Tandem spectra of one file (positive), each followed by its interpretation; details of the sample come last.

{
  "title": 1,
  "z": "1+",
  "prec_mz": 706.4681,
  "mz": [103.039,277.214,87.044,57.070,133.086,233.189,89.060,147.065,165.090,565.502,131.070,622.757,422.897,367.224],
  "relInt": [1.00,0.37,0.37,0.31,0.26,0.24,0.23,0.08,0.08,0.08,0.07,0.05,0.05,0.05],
  "ion": ["C4H7O3+","","C4H7O2+","C4H9+","C6H13O3+","C16H25O+","C4H9O2+","C6H11O4+","C10H13O2+","","C6H11O3+","","",""]
}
Ion C36H68NO12+, likely [M+NH4]+ of C36H64O12; structure open. Eluted at 20.2 min.

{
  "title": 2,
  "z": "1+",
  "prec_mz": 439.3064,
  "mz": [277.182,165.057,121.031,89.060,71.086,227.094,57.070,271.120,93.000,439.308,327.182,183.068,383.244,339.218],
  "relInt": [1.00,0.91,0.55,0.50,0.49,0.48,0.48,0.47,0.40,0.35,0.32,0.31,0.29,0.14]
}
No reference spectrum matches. Formula candidates: C22H47O6S+ (score 0.12, explains 93%). Low-mass fragments fit 89.060 C4H9O2+, 71.086 C5H11+, 57.070 C4H9+. Often a marker: 89.060 (polyethylene glycol unit); isomers are possible. Eluted at 20.0 min.

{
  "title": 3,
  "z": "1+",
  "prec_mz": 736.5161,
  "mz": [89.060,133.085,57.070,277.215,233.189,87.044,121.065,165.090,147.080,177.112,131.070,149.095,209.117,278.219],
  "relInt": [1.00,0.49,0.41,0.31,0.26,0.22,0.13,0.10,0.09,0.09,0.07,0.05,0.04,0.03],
  "ion": ["C4H9O2+","C6H13O3+","C4H9+","C18H29O2+","C16H25O+","C4H7O2+","C8H9O+","C10H13O2+","C10H11O+","C8H17O4+","C6H11O3+","C10H13O+","C12H17O3+",""]
}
Ion formula probably C38H74NO12+. Eluted at 19.9 min.
Structure candidates for C38H70O12 [M+NH4]+, most likely first: CCOCCOCCOCCOCCOCCOCCOCCOCCOCCOCCOCCOc1ccc(C(C)(C)CC(C)(C)C)cc1 (in silico): 17% | not listed: 83%

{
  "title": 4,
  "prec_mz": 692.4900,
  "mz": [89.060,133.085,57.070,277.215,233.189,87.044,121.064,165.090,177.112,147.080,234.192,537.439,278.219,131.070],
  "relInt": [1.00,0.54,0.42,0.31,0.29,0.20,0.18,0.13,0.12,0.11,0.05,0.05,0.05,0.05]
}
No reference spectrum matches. No confident formula. Low-mass fragments fit 121.064 C8H9O+, 89.060 C4H9O2+, 87.044 C4H7O2+, 57.070 C4H9+. Often a marker: 89.060 (polyethylene glycol unit); isomers are possible. Eluted at 20.0 min.

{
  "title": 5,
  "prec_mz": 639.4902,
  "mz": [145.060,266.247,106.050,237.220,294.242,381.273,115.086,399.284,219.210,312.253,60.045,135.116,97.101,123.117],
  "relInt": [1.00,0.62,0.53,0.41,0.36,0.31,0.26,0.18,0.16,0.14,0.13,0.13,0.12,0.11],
  "ion": ["C5H9N2O3+","C17H32NO+","C3H8NO3+","C16H29O+","C18H32NO2+","C21H37N2O4+","C5H11N2O+","C21H39N2O5+","C16H27+","C18H34NO3+","C2H6NO+","C10H15+","C7H13+","C9H15+"]
}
Ion C36H67N2O7+, likely [M+H]+ of C36H66N2O7; structure open. Likely class: Carboxylic acids and derivatives. Eluted at 20.2 min.
Structure candidates for C36H66N2O7 [M+H]+, most likely first: CC(C)CCCCCCCC=CCCC(=O)OC(CCCCCCCCCCC(C)C)CC(=O)NCC(=O)NC(CO)C(=O)O: 30% | CCCCCC=CCCCCCCCC(=O)OC(CCCCCCCC)CCCCCCC(=O)NCC(=O)NC(CO)C(=O)O: 11% | not listed: 59%

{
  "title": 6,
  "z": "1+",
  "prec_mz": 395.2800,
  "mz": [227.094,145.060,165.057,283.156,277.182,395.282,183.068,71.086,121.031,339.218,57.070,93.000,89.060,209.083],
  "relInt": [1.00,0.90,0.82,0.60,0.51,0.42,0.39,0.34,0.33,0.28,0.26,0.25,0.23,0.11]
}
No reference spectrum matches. No confident formula. Neutral losses: C4H8 to 339.218. Low-mass fragments fit 145.060 C5H9N2O3+, 89.060 C4H9O2+, 71.086 C5H11+, 57.070 C4H9+. Often a marker: 89.060 (polyethylene glycol unit); isomers are possible. Eluted at 20.1 min.

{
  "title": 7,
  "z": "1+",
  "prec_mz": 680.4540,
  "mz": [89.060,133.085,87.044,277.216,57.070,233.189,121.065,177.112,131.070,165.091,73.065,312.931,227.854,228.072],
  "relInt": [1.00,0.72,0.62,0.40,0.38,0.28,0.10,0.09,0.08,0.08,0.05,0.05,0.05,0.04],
  "ion": ["C4H9O2+","C6H13O3+","C4H7O2+","C18H29O2+","C4H9+","C16H25O+","C8H9O+","C8H17O4+","C6H11O3+","C10H13O2+","C4H9O+","","",""]
}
Ion formula probably C34H66NO12+. Eluted at 20.0 min.

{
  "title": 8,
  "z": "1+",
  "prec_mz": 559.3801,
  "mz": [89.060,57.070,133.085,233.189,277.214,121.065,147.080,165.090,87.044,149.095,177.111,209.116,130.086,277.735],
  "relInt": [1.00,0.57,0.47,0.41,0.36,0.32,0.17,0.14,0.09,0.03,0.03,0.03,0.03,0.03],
  "ion": ["C4H9O2+","C4H9+","C6H13O3+","C16H25O+","","C8H9O+","C10H11O+","C10H13O2+","C4H7O2+","","","","",""]
}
[M+H]+ of C30H54O9, probably Anapoe-X-114, CC(C)(C)CC(C)(C)c1ccc(OCCOCCOCCOCCOCCOCCOCCOCCO)cc1. Likely class: Benzene and substituted derivatives. Eluted at 20.2 min.
Structure candidates for C30H54O9 [M+H]+, most likely first: Anapoe-X-114, CC(C)(C)CC(C)(C)c1ccc(OCCOCCOCCOCCOCCOCCOCCOCCO)cc1: 70% | not listed: 30%

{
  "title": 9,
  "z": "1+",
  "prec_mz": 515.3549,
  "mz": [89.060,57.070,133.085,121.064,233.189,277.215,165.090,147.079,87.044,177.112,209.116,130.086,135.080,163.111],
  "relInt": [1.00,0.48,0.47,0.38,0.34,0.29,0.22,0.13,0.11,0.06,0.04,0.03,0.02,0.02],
  "ion": ["","C4H9+","","C8H9O+","C16H25O+","C18H29O2+","C10H13O2+","C10H11O+","C4H7O2+","","","","",""]
}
[M+H]+ of C28H50O8, probably CC(C)(C)CC(C)(C)c1ccc(OCCOCCOCCOCCOCCOCCOCCO)cc1. Likely class: Benzene and substituted derivatives. Eluted at 20.3 min.
Structure candidates for C28H50O8 [M+H]+, most likely first: CC(C)(C)CC(C)(C)c1ccc(OCCOCCOCCOCCOCCOCCOCCO)cc1: 72% | not listed: 28%

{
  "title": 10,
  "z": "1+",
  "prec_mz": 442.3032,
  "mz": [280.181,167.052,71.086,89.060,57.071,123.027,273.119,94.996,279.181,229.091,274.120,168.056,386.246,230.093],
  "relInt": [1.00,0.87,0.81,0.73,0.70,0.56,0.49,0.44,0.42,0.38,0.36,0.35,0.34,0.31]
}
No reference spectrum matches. No confident formula. Low-mass fragments fit 89.060 C4H9O2+, 71.086 C5H11+. Often a marker: 89.060 (polyethylene glycol unit); isomers are possible. Eluted at 19.9 min.

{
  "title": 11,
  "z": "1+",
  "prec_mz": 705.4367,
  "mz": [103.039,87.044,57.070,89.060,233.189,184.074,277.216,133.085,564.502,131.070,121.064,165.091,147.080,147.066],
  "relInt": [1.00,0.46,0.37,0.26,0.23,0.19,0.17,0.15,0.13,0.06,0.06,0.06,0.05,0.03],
  "ion": ["C4H7O3+","C4H7O2+","C4H9+","C4H9O2+","C16H25O+","C9H12O4+•","C18H29O2+","C6H13O3+","","C6H11O3+","C8H9O+","C10H13O2+","C10H11O+",""]
}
Ion C36H65O13+, likely [M+H]+ of C36H64O13; structure open. Eluted at 20.1 min.
Structure candidates for C36H64O13 [M+H]+, most likely first: CC(C)(C)CC(C)(C)c1ccc(OCCOCCOCCOCCOCCOCCOCCOCCOCCOCCOCC(=O)O)cc1: 49% | CCCCCCCCc1ccc(OCCOCCOCCOCCOCCOCCOCCOCCOCCOCCOCC(=O)O)cc1: 21% | not listed: 30%

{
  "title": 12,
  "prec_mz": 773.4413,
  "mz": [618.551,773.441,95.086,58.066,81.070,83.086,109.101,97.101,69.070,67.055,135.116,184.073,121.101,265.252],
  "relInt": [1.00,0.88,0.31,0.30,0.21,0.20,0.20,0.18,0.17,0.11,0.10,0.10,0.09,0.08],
  "ion": ["","C38H70KO13+ precursor","C7H11+","","C6H9+","C6H11+","C8H13+","C7H13+","C5H9+","C5H7+","C10H15+","","C9H13+","C18H33O+"]
}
Ion C38H70KO13+, likely [M+K]+ of C38H70O13; structure open. Another ion of the same compound would help confirm this. Eluted at 19.8 min.

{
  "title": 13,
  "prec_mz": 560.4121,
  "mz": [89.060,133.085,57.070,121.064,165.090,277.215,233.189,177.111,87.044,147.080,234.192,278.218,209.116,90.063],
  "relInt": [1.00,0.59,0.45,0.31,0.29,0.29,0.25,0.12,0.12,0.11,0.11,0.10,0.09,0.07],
  "ion": ["","","C4H9+","C8H9O+","C10H13O2+","C18H29O2+","C16H25O+","","C4H7O2+","C10H11O+","","","",""]
}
[M+NH4]+ of C30H54O8; best candidate, uncertain: CCOCCOCCOCCOCCOCCOCCOCCOc1ccc(C(C)(C)CC(C)(C)C)cc1. Likely class: Benzene and substituted derivatives. Eluted at 20.3 min.
Structure candidates for C30H54O8 [M+NH4]+, most likely first: CCOCCOCCOCCOCCOCCOCCOCCOc1ccc(C(C)(C)CC(C)(C)C)cc1: 55% | not listed: 45%

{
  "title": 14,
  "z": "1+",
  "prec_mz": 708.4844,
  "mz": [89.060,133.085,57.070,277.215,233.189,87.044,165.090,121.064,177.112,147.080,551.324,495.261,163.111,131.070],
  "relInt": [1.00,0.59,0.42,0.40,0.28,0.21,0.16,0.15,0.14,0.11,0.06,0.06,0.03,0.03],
  "ion": ["C4H9O2+","C6H13O3+","C4H9+","C18H29O2+","C16H25O+","C4H7O2+","C10H13O2+","C8H9O+","C8H17O4+","C10H11O+","","","",""]
}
[M+NH4]+ of C36H66O12, probably Octoxynol-11, CC(C)(C)CC(C)(C)c1ccc(OCCOCCOCCOCCOCCOCCOCCOCCOCCOCCOCCO)cc1. Likely class: Benzene and substituted derivatives. Eluted at 19.9 min.
Structure candidates for C36H66O12 [M+NH4]+, most likely first: Octoxynol-11, CC(C)(C)CC(C)(C)c1ccc(OCCOCCOCCOCCOCCOCCOCCOCCOCCOCCOCCO)cc1: 75% | CCCCCCCCc1ccc(OCCOCCOCCOCCOCCOCCOCCOCCOCCOCCOCCO)cc1: 3% | not listed: 22%

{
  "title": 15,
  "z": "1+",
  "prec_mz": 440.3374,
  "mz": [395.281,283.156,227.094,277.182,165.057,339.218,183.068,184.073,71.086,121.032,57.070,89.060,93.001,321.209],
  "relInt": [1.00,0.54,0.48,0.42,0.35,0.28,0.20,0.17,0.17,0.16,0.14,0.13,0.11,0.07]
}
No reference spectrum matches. No confident formula. Neutral losses: C2H7N to 395.281. Low-mass fragments fit 89.060 C4H9O2+, 71.086 C5H11+, 57.070 C4H9+. Eluted at 20.1 min.

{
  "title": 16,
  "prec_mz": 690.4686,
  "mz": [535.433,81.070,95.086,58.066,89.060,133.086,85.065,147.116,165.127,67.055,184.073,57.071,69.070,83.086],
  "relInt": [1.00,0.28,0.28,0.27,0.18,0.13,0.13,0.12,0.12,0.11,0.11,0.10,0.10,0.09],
  "ion": ["C33H59O5+","C6H9+","C7H11+","C3H8N+","","","C5H9O+","C11H15+","C11H17O+","C5H7+","C5H15NO4P+","C4H9+","C5H9+","C6H11+"]
}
Ion C36H69NO9P+, likely [M+H]+ of C36H68NO9P; structure open. Likely class: Glycerophospholipids. Eluted at 20.0 min.

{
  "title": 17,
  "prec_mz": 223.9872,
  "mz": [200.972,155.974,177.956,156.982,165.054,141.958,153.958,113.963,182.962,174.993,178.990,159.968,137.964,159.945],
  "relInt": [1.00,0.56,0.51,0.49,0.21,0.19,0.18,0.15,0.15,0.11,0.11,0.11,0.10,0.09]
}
Likely inorganic or metal-containing ion. Eluted at 19.9 min.

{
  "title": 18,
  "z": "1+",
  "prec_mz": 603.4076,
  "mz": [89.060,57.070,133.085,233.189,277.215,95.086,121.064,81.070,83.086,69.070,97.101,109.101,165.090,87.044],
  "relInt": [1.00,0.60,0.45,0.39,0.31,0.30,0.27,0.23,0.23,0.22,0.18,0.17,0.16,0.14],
  "ion": ["C4H9O2+","C4H9+","C6H13O3+","C16H25O+","C18H29O2+","C7H11+","C8H9O+","C6H9+","C6H11+","C5H9+","C7H13+","C8H13+","C10H13O2+","C4H7O2+"]
}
Ion C32H59O10+, likely [M+H]+ of C32H58O10; structure open. Eluted at 20.1 min.
Structure candidates for C32H58O10 [M+H]+, most likely first: Igepal CA, CC(C)(C)CC(C)(C)c1ccc(OCCOCCOCCOCCOCCOCCOCCOCCOCCO)cc1: 28% | CCCCCCCCc1ccc(OCCOCCOCCOCCOCCOCCOCCOCCOCCO)cc1: 10% | not listed: 62%

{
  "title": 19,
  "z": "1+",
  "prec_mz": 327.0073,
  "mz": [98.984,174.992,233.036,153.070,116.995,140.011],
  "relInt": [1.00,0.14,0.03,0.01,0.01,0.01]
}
Ion formula probably C9H19Cl3O4P+. Eluted at 19.8 min.

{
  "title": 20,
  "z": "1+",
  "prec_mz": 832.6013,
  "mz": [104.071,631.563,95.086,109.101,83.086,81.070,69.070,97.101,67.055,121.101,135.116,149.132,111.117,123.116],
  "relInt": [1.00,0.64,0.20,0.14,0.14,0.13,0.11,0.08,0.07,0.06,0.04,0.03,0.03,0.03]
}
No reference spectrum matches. No confident formula. Low-mass fragments fit 121.101 C9H13+, 109.101 C8H13+, 104.071 C4H10NO2+, 97.101 C7H13+, 95.086 C7H11+, 83.086 C6H11+, 81.070 C6H9+, 69.070 C5H9+, 67.055 C5H7+. Eluted at 20.1 min.

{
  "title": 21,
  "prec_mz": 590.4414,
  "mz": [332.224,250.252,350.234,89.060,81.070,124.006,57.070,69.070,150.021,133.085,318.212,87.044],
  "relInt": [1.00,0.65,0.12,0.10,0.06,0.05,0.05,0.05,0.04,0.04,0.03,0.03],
  "ion": ["C17H34NO3S+","C17H32N+","","","C6H9+","C2H6NO3S+","C4H9+","C5H9+","C4H8NO3S+","","",""]
}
Tentatively CC(C)CCCCCCCCCC=CC(O)C(CS(=O)(=O)O)NC(=O)C(O)CCCCCCCCCCC(C)C or a related isomer (C32H63NO6S, [M+H]+). Likely class: Fatty Acyls. Eluted at 20.2 min.
Structure candidates, most likely first: CC(C)CCCCCCCCCC=CC(O)C(CS(=O)(=O)O)NC(=O)C(O)CCCCCCCCCCC(C)C as [M+H]+: 33% | CCCCCCCCCCCCC=CC(O)C(CS(=O)(=O)O)NC(=O)C(O)CCCCCCCCCCCCC as [M+H]+: 10% | RIF-1, CC(C)CCCCCCCCCCC(O)C(=O)NC(CS(=O)(=O)O)C(O)CC(O)CCCCCCCCCC(C)C as [M+H-H2O]+: 3% | not listed: 54%

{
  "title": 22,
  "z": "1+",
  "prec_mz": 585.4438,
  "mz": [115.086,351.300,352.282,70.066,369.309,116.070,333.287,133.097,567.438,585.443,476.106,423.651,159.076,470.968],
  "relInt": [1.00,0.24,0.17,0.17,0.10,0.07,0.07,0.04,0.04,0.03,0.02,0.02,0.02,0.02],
  "ion": ["C5H11N2O+","C21H39N2O2+","","C4H8N+","","C5H10NO2+","","C5H13N2O2+","","C32H61N2O7+ precursor","","","",""]
}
Ion C32H61N2O7+, likely [M+H]+ of C32H60N2O7; structure open. Likely class: Carboxylic acids and derivatives. Eluted at 19.9 min.

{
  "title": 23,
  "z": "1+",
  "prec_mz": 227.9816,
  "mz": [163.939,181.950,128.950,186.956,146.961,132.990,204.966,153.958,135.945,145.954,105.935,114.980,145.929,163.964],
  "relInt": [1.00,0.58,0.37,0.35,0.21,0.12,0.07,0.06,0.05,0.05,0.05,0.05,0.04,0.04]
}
Likely inorganic or metal-containing ion. Eluted at 19.9 min.

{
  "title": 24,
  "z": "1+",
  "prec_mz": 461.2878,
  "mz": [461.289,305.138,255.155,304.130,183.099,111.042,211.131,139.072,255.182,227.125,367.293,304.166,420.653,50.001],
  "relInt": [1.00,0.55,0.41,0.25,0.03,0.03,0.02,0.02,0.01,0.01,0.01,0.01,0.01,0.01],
  "ion": ["C22H46NaO6S+ precursor","C12H26NaO5S+","C12H24NaO4+","","C8H16NaO3+","C4H8NaO2+","","","","","","","",""]
}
Ion formula probably C22H46NaO6S+. Eluted at 19.9 min.

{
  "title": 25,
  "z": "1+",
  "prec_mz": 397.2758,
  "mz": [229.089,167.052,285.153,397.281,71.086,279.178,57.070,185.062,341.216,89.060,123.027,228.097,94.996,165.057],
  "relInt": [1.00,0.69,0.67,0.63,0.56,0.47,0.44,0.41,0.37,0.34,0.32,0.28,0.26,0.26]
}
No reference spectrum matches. No confident formula. Low-mass fragments fit 89.060 C4H9O2+, 71.086 C5H11+. Often a marker: 89.060 (polyethylene glycol unit); isomers are possible. Eluted at 20.1 min.

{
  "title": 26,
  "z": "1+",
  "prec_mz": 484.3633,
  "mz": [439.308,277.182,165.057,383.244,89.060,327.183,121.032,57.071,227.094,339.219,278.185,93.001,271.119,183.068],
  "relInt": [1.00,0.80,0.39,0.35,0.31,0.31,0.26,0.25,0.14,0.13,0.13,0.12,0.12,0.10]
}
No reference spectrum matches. No confident formula. Neutral losses: C2H7N to 439.308. Low-mass fragments fit 89.060 C4H9O2+. Often a marker: 89.060 (polyethylene glycol unit); isomers are possible. Eluted at 20.2 min.

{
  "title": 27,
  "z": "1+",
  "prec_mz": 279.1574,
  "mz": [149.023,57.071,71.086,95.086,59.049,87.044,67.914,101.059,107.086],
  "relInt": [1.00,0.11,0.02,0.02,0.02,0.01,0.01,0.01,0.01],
  "ion": ["C8H5O3+","C4H9+","","","","","","",""]
}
Ion C16H23O4+, likely [M+H]+ of C16H22O4; structure open. Likely class: Benzene and substituted derivatives. Eluted at 20.1 min.
Structure candidates for C16H22O4 [M+H]+, most likely first: Dibutyl phthalate, CCCCOC(=O)c1ccccc1C(=O)OCCCC: 30% | Diisobutyl phthalate, CC(C)COC(=O)c1ccccc1C(=O)OCC(C)C: 8% | not listed: 62%

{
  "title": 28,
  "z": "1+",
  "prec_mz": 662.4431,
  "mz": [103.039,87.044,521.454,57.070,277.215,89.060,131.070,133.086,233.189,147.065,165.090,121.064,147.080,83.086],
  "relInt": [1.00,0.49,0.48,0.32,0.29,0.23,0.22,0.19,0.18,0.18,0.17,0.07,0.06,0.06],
  "ion": ["C4H7O3+","C4H7O2+","C33H61O4+","C4H9+","C18H29O2+","C4H9O2+","C6H11O3+","C6H13O3+","C16H25O+","C6H11O4+","C10H13O2+","C8H9O+","C10H11O+","C6H11+"]
}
Ion C34H64NO11+, likely [M+NH4]+ of C34H60O11; structure open. Eluted at 20.2 min.

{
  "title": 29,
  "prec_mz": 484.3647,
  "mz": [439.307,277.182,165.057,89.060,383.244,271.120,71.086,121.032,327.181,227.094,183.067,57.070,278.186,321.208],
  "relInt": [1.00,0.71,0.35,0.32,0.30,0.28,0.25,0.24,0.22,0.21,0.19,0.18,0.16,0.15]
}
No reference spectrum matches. No confident formula. Low-mass fragments fit 89.060 C4H9O2+, 71.086 C5H11+, 57.070 C4H9+. Often a marker: 89.060 (polyethylene glycol unit); isomers are possible. Eluted at 19.8 min.

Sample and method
Sample origin: Aquimarina amphilecti
MS platform: Q Exactive Plus
Preparation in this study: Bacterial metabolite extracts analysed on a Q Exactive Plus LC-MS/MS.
Material: bacterial metabolite extract
Setting: Wadden Sea isolate
Study: microbeMASST submission MPI Bremen
MassIVE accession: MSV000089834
